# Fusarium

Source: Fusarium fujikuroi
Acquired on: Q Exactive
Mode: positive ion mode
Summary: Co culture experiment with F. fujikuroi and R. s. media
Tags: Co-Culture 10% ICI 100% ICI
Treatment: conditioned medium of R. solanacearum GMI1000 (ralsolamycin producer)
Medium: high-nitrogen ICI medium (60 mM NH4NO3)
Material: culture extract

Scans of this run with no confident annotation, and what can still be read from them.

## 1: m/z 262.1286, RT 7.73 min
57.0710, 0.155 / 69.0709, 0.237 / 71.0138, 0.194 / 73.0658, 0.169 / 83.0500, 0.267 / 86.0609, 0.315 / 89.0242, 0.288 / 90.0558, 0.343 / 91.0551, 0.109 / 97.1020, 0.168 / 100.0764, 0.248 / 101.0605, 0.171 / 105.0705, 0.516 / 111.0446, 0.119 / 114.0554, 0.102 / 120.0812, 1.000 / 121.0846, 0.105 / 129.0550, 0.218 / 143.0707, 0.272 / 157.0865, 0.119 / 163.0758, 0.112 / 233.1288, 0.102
Mass differences fit C6H10O5 to 100.0764. Candidate ion formulas, none certain: C11H20NO6+, score 0.71. The first would be C11H19NO6 as [M+H]+. Under C11H20NO6+: assigned ions: 163.0758 C10H11O2+, 157.0865 C8H13O3+, 129.0550 C6H9O3+, 120.0812 C8H10N+, 114.0554 C5H8NO2+, 111.0446 C6H7O2+, 105.0705 C8H9+, 101.0605 C5H9O2+, 100.0764 C5H10NO+, 97.1020 C7H13+, 91.0551 C7H7+, 90.0558 C3H8NO2+, 89.0242 C3H5O3+, 86.0609 C4H8NO+, 83.0500 C5H7O+, 73.0658 C4H9O+, 71.0138 C3H3O2+, 69.0709 C5H9+, 57.0710 C4H9+.

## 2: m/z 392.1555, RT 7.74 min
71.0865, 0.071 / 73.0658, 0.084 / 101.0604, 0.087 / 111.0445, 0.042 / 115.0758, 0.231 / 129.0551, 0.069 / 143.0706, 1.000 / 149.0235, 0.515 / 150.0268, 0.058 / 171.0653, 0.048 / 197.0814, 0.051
Candidate ion formulas, none certain: C16H26NO10+, score 0.65. The first would be C16H22O10 as [M+NH4]+. Under C16H26NO10+: main product ions: 197.0814 C10H13O4+, 171.0653 C8H11O4+, 149.0235 C8H5O3+, 129.0551 C6H9O3+, 115.0758 C6H11O2+, 111.0445 C6H7O2+, 101.0604 C5H9O2+, 73.0658 C4H9O+, 71.0865 C5H11+.

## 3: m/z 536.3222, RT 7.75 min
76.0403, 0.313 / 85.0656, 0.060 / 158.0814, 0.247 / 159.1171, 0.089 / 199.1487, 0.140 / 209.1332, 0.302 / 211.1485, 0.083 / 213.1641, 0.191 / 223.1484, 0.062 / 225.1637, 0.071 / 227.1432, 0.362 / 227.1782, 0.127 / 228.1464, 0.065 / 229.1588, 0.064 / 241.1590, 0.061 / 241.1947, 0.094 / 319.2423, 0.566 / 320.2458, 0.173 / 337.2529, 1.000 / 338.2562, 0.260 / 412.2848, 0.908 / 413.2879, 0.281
Low-mass fragments fit 159.1171 C12H15+, 85.0656 C5H9O+, 76.0403 C2H6NO2+.

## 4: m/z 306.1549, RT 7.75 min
71.0866, 0.045 "C5H11+" / 73.0658, 0.219 "C4H9O+" / 97.1019, 0.140 "C7H13+" / 101.0240, 0.051 "C4H5O3+" / 101.0605, 0.257 "C5H9O2+" / 105.0705, 0.190 "C8H9+" / 115.0758, 0.212 "C6H11O2+" / 129.0551, 0.202 "C6H9O3+" / 131.0342, 0.044 "C5H7O4+" / 143.0706, 1.000 / 144.0738, 0.063 / 173.0811, 0.045 "C8H13O4+" / 177.0187, 0.051 / 185.1175, 0.076 "C10H17O3+" / 191.0347, 0.056 / 201.1125, 0.042 "C10H17O4+" / 219.0654, 0.106
Ion formula probably C13H24NO7+. Confidence 0.67.

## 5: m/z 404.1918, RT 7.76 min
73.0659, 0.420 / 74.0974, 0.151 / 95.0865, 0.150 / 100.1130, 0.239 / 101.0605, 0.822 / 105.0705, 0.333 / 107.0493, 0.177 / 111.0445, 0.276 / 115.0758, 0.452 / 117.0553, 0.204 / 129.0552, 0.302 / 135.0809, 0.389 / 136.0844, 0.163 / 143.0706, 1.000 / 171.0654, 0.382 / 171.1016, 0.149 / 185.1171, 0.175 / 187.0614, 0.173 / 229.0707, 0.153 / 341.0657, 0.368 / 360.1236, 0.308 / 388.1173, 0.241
Low-mass fragments fit 135.0809 C9H11O+, 129.0552 C6H9O3+, 117.0553 C5H9O3+, 115.0758 C6H11O2+, 111.0445 C6H7O2+, 107.0493 C7H7O+, 105.0705 C8H9+, 101.0605 C5H9O2+, 100.1130 C6H14N+, 95.0865 C7H11+, 74.0974 C4H12N+. Candidate ion formulas, none certain: C18H30NO9+, score 0.50.

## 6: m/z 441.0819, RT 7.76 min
73.0658, 0.048 / 101.0603, 0.060 / 105.0707, 0.053 "C8H9+" / 113.0235, 0.049 "C5H5O3+" / 115.0759, 0.078 / 143.0708, 0.117 / 238.0499, 0.051 / 257.0997, 0.069 / 301.0708, 0.126 "C16H13O6+" / 327.0502, 0.343 "C17H11O7+" / 328.0534, 0.071 / 351.0863, 0.281 "C20H15O6+ loss of C2H2O4" / 352.0897, 0.055 / 377.0655, 0.088 "C21H13O7+ loss of CH2O2 + H2O" / 391.0437, 0.078 / 395.0776, 0.033 "C21H15O8+ loss of CH2O2" / 409.0554, 0.295 "C21H13O9+ loss of CH4O" / 410.0599, 0.059 / 423.0710, 0.352 "C22H15O9+ loss of H2O" / 424.0745, 0.085 / 427.0663, 0.033 "C21H15O10+ loss of CH2" / 441.0820, 1.000 "precursor"
Ion formula probably C22H17O10+. Confidence 0.65.

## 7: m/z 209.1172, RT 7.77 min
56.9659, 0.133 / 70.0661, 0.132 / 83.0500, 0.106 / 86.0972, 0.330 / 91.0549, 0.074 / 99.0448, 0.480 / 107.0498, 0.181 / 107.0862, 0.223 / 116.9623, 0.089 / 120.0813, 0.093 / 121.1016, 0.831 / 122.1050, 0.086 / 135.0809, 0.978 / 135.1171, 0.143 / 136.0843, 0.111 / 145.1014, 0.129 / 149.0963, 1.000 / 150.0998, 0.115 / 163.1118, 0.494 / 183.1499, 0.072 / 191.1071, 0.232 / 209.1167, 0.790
Mass differences fit H2O to 191.1071, CH2O2 to 163.1118, C2H4O2 to 149.0963, C2H2O3 to 135.1171. Low-mass fragments fit 145.1014 C11H13+, 135.1171 C10H15+, 135.0809 C9H11O+, 121.1016 C9H13+, 107.0862 C8H11+, 107.0498 C7H7O+, 99.0448 C5H7O2+, 91.0549 C7H7+, 86.0972 C5H12N+, 83.0500 C5H7O+.

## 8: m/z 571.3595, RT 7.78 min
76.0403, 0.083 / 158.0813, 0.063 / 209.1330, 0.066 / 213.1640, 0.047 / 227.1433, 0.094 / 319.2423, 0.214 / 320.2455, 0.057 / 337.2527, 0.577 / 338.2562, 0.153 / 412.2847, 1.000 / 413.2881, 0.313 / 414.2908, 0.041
Ion formula probably C29H51N2O9+.

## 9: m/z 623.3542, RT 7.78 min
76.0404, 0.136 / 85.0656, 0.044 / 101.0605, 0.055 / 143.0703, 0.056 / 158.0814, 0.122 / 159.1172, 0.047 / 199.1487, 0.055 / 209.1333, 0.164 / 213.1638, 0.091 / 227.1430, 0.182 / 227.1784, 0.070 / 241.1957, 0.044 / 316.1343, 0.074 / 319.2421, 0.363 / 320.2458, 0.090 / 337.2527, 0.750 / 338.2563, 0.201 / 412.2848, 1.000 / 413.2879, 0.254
Low-mass fragments fit 101.0605 C5H9O2+. Candidate ion formulas, none certain: C32H51N2O10+, score 0.13.

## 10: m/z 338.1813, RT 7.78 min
73.0658, 0.110 "C4H9O+" / 101.0604, 0.069 "C5H9O2+" / 105.0705, 0.047 "C8H9+" / 115.0758, 0.252 "C6H11O2+" / 143.0706, 1.000 / 144.0739, 0.085 / 311.0551, 0.241
Ion formula probably C14H28NO8+. Another ion of the same compound would help confirm this. Confidence 0.65.

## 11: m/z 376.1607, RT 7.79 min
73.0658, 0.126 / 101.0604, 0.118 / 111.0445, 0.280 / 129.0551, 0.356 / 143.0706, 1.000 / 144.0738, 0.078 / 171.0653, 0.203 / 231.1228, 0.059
Low-mass fragments fit 129.0551 C6H9O3+, 111.0445 C6H7O2+, 101.0604 C5H9O2+. Candidate ion formulas, none certain: C16H26NO9+, score 0.48.

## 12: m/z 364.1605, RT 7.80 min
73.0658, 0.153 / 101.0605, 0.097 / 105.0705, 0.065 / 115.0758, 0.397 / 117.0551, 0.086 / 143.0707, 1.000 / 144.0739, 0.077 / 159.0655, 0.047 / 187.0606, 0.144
Candidate ion formulas, none certain: C15H26NO9+, score 0.81. The first would be C15H22O9 as [M+NH4]+. Under C15H26NO9+: assigned ions: 187.0606 C8H11O5+, 159.0655 C7H11O4+, 117.0551 C5H9O3+, 115.0758 C6H11O2+, 105.0705 C8H9+, 101.0605 C5H9O2+, 73.0658 C4H9O+.

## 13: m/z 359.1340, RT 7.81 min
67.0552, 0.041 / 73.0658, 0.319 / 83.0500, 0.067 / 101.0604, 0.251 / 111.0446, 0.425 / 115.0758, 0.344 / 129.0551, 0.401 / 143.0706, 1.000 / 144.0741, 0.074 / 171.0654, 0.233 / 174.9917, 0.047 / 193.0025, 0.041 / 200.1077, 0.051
Low-mass fragments fit 129.0551 C6H9O3+, 115.0758 C6H11O2+, 111.0446 C6H7O2+, 101.0604 C5H9O2+, 83.0500 C5H7O+.

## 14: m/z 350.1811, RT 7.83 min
69.0709, 0.041 "C5H9+" / 73.0658, 0.232 "C4H9O+" / 101.0605, 0.202 "C5H9O2+" / 105.0705, 0.058 "C8H9+" / 111.0445, 0.044 "C6H7O2+" / 115.0758, 0.979 "C6H11O2+" / 116.0791, 0.136 / 117.0550, 0.050 "C5H9O3+" / 129.0551, 0.100 "C6H9O3+" / 135.0809, 0.070 "C9H11O+" / 143.0706, 1.000 / 144.0738, 0.092 / 145.0863, 0.100 "C7H13O3+" / 157.0863, 0.046 "C8H13O3+" / 171.1017, 0.065 "C9H15O3+" / 173.0811, 0.181 "C8H13O4+" / 185.1176, 0.093 "C10H17O3+" / 215.0916, 0.072 "C10H15O5+" / 263.1984, 0.054
Ion C15H28NO8+, likely [M+NH4]+ of C15H24O8; structure open. Confidence 0.86.

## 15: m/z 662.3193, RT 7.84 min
84.0816, 1.000 "C5H10N+" / 85.0849, 0.049 / 112.0761, 0.064 "C6H10NO+" / 120.0814, 0.051 "C8H10N+" / 140.0709, 0.164 "C7H10NO2+" / 144.1023, 0.080 "C7H14NO2+" / 205.0970, 0.044 "C11H13N2O2+" / 226.1075, 0.044 "C11H16NO4+" / 231.1494, 0.085 "C14H19N2O+" / 255.1703, 0.132 "C13H23N2O3+" / 259.1442, 0.102 "C15H19N2O2+" / 283.1654, 0.119 "C14H23N2O4+" / 404.1823, 0.063 "C20H26N3O6+" / 515.2497, 0.059 "C26H35N4O7+"
Ion formula probably C35H44N5O8+. Class: Carboxylic acids and derivatives. Confidence 0.77.

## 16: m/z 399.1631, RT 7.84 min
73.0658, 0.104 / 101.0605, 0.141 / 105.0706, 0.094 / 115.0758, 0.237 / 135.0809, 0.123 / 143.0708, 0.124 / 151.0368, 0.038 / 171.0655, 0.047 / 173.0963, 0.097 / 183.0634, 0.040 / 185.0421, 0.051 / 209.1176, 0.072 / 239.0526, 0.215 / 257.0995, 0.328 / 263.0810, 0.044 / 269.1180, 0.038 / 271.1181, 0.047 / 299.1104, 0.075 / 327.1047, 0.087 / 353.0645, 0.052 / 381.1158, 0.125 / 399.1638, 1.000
Low-mass fragments fit 135.0809 C9H11O+, 115.0758 C6H11O2+, 105.0706 C8H9+, 101.0605 C5H9O2+. Candidate ion formulas, none certain: C17H28NaO9+, score 0.08.

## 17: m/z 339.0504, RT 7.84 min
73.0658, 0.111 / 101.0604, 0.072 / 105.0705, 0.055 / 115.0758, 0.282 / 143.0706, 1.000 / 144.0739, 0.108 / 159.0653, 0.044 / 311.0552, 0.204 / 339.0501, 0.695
Low-mass fragments fit 115.0758 C6H11O2+, 105.0705 C8H9+, 101.0604 C5H9O2+. Candidate ion formulas, none certain: C18H11O7+, score 0.55; C13H16NaO7S+, score 0.16. The first would be C18H10O7 as [M+H]+.

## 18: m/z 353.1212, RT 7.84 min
69.0709, 0.056 "C5H9+" / 73.0658, 0.111 "C4H9O+" / 101.0603, 0.109 "C5H9O2+" / 105.0705, 0.166 "C8H9+" / 111.0058, 0.052 "C3H4NaO3+" / 115.0757, 0.245 "C6H11O2+" / 121.0652, 0.205 "C8H9O+" / 135.0807, 0.053 "C9H11O+" / 137.0601, 0.284 "C8H9O2+" / 143.0706, 0.210 / 144.0737, 0.055 / 151.0370, 0.118 "C6H8NaO3+" / 157.0863, 0.049 "C8H13O3+" / 239.0526, 1.000 "C9H12NaO6+" / 240.0561, 0.108 / 308.9019, 0.051 / 353.1202, 0.109 "precursor"
Ion formula probably C15H22NaO8+. The call may need more than this one scan. Confidence 0.54.

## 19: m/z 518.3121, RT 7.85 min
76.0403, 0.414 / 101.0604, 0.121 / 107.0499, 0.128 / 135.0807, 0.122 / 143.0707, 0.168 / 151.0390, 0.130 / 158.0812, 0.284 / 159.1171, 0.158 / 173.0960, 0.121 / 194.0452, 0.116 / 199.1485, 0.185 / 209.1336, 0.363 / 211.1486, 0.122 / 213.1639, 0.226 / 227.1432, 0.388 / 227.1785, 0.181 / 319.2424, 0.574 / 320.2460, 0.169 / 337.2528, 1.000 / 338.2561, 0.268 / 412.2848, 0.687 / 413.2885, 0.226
Low-mass fragments fit 159.1171 C12H15+, 135.0807 C9H11O+, 107.0499 C7H7O+, 101.0604 C5H9O2+. Candidate ion formulas, none certain: C29H44NO7+, score 0.32. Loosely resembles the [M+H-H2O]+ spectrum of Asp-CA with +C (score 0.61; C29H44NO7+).

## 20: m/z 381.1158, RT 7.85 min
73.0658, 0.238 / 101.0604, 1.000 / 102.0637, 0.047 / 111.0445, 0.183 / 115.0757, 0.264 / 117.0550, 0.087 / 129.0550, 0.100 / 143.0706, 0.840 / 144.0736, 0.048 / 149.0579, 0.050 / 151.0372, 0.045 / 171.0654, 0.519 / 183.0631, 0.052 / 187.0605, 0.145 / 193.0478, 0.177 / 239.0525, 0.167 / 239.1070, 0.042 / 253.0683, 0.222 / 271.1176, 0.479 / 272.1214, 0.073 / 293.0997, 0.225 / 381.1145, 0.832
Low-mass fragments fit 129.0550 C6H9O3+, 117.0550 C5H9O3+, 115.0757 C6H11O2+, 111.0445 C6H7O2+, 101.0604 C5H9O2+. Candidate ion formulas, none certain: C16H22NaO9+, score 0.34.

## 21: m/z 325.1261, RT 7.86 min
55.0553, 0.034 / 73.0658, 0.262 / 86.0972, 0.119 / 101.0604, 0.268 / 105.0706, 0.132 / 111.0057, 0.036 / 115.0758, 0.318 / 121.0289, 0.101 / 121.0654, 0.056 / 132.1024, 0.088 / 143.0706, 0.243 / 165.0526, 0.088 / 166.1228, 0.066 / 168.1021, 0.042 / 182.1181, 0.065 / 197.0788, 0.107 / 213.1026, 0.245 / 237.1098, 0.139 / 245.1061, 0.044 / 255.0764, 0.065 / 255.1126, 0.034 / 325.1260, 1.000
Low-mass fragments fit 132.1024 C6H14NO2+, 121.0654 C8H9O+, 115.0758 C6H11O2+, 105.0706 C8H9+, 101.0604 C5H9O2+, 86.0972 C5H12N+.

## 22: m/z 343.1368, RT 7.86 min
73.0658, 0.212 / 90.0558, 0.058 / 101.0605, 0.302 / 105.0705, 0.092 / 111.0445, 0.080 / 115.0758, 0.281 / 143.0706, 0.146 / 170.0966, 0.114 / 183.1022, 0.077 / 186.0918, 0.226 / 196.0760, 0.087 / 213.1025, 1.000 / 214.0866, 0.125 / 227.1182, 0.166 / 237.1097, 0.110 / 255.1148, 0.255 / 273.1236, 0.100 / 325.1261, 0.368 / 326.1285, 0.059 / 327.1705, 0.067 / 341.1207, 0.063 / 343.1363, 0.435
Ion formula probably C14H24NaO8+. Another ion of the same compound would help confirm this.
